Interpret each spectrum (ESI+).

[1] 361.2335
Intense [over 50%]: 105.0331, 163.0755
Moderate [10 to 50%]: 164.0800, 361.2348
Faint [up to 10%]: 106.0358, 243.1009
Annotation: Best ion formula, uncertain: C20H34NaO4+. A better scan would help confirm this. Elutes at 6.7 min.
Peaks: 105.0331 C7H5O+ | 163.0755 C10H11O2+ | 361.2348 C20H34NaO4+ (precursor)

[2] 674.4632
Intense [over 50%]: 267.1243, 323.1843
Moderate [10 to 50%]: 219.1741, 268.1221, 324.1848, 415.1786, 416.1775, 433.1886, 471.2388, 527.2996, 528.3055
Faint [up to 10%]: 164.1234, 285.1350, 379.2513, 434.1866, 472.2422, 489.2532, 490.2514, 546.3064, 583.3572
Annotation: The ion is C39H64NO8+. Class: Benzene and substituted derivatives. A better scan would help confirm this. Elutes at 8.0 min.
Peaks: 219.1741 C15H23O+ | 267.1243 C17H17NO2+• | 323.1843 C18H27O5+ | 546.3064 C30H44NO8+

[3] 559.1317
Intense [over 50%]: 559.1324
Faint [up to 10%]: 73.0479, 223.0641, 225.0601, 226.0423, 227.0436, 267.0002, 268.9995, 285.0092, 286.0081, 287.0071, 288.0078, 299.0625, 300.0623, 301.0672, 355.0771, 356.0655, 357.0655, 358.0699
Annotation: Reads as siloxane background ion. A better scan would help confirm this. Elutes at 8.3 min.

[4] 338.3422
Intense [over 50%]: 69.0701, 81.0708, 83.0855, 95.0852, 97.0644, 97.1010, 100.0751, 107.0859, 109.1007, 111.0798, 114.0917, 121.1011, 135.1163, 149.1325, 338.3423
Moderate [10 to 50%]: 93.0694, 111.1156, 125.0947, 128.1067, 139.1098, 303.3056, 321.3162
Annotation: Ion C22H44NO+, likely [M+H]+ of C22H43NO; structure open. Elutes at 9.2 min.
Peaks: 69.0701 C5H9+ | 83.0855 C6H11+ | 93.0694 C7H9+ | 95.0852 C7H11+ | 97.0644 C6H9O+ | 97.1010 C7H13+ | 100.0751 C5H10NO+ | 107.0859 C8H11+ | 109.1007 C8H13+ | 111.0798 C7H11O+ | 114.0917 C6H12NO+ | 121.1011 C9H13+ | 128.1067 C7H14NO+ | 135.1163 C10H15+ | 149.1325 C11H17+ | 338.3423 C22H44NO+ (precursor)

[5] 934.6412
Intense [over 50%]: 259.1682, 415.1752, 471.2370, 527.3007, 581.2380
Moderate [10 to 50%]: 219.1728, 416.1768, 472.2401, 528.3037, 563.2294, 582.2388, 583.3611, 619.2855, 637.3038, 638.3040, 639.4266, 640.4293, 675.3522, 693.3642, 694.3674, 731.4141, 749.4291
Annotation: Tentatively CC(C)(C)c1cc(CCC(=O)OCC(CO)(COC(=O)CCc2cc(C(C)(C)C)c(O)c(C(C)(C)C)c2)COC(=O)CCc2cc(C(C)(C)C)c(O)c(C(C)(C)C)c2)cc(C(C)(C)C)c1O (C56H84O10, [M+NH4]+). A better scan would help confirm this. Elutes at 9.4 min.
Ranked candidates for C56H84O10 [M+NH4]+: CC(C)(C)c1cc(CCC(=O)OCC(CO)(COC(=O)CCc2cc(C(C)(C)C)c(O)c(C(C)(C)C)c2)COC(=O)CCc2cc(C(C)(C)C)c(O)c(C(C)(C)C)c2)cc(C(C)(C)C)c1O, p=64% | something else, p=36%
Peaks: 259.1682 C17H23O2+ | 415.1752 C23H27O7+ | 471.2370 C27H35O7+ | 527.3007 C31H43O7+ | 581.2380 C32H37O10+ | 583.3611 C35H51O7+ | 693.3642 C40H53O10+ | 694.3674 C40H54O10+•

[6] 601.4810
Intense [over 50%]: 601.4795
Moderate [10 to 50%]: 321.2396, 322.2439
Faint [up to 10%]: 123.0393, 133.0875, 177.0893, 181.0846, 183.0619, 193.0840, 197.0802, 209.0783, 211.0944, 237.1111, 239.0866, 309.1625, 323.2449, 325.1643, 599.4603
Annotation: Ion C36H66NaO5+, likely [M+Na]+ of C36H66O5; structure open. Elutes at 9.6 min.
Ranked candidates for C36H66O5 [M+Na]+: CCCCCCC(O)CC=CCCCCCCCC(=O)OC(=O)CCCCCCCC=CCC(O)CCCCCC, p=7% | 12-[(12R)-12-hydroxyoctadec-9-enoyl]oxyoctadec-2-enoic acid, CCCCCCC(O)CC=CCCCCCCCC(=O)OC(CCCCCC)CCCCCCCCC=CC(=O)O, p=6% | something else, p=87%
Peaks: 209.0783 C9H14NaO4+ | 321.2396 C18H34NaO3+ | 601.4795 C36H66NaO5+ (precursor)

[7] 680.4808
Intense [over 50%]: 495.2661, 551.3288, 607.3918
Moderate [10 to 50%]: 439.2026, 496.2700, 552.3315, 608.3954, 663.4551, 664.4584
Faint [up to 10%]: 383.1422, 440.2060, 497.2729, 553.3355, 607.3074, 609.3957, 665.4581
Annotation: [M+NH4]+ of C42H63O4P, probably Tris(2,4-di-tert-butylphenyl)phosphate, CC(C)(C)c1ccc(OP(=O)(Oc2ccc(C(C)(C)C)cc2C(C)(C)C)Oc2ccc(C(C)(C)C)cc2C(C)(C)C)c(C(C)(C)C)c1. Elutes at 10.9 min.
Ranked candidates for C42H63O4P [M+NH4]+: Tris(2,4-di-tert-butylphenyl)phosphate, CC(C)(C)c1ccc(OP(=O)(Oc2ccc(C(C)(C)C)cc2C(C)(C)C)Oc2ccc(C(C)(C)C)cc2C(C)(C)C)c(C(C)(C)C)c1, p=80% | something else, p=20%
Peaks: 439.2026 C26H32O4P+ | 495.2661 C30H40O4P+ | 551.3288 C34H48O4P+ | 607.3918 C38H56O4P+ | 663.4551 C42H64O4P+ | 664.4584 C42H65O4P+•

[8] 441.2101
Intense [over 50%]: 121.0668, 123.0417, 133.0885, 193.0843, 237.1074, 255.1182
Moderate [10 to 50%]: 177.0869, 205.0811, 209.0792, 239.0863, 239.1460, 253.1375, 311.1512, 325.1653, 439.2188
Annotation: The ion is C20H34NaO9+. A better scan would help confirm this. Elutes at 11.2 min.

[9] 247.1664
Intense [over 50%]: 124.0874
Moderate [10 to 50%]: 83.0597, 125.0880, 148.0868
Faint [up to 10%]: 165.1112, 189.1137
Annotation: Best ion formula, uncertain: C12H19N6+. Elutes at 12.1 min.
Peaks: 83.0597 C4H7N2+ | 124.0874 C6H10N3+ | 148.0868 C8H10N3+ | 189.1137 C10H13N4+

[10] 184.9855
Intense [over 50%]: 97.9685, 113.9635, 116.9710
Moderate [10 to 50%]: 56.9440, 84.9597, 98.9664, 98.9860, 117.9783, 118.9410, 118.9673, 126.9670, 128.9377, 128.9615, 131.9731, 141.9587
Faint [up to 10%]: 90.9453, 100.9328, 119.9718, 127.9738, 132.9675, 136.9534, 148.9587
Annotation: Reads as inorganic or metal-containing ion. Elutes at 12.3 min.

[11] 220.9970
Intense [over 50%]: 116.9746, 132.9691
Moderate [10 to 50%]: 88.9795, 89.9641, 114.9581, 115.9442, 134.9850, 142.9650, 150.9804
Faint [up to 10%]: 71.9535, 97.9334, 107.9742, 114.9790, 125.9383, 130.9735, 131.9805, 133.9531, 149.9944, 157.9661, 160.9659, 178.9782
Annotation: Reads as inorganic or metal-containing ion. Elutes at 12.3 min.

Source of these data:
Source: Homo sapiens
Mass spectrometer: maXis
Study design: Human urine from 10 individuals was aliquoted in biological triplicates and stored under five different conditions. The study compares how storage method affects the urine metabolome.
Run details: treatment: storage in freezer for 3 months; material: urine
Study: Urine Storage Study 5.16.22
Tags: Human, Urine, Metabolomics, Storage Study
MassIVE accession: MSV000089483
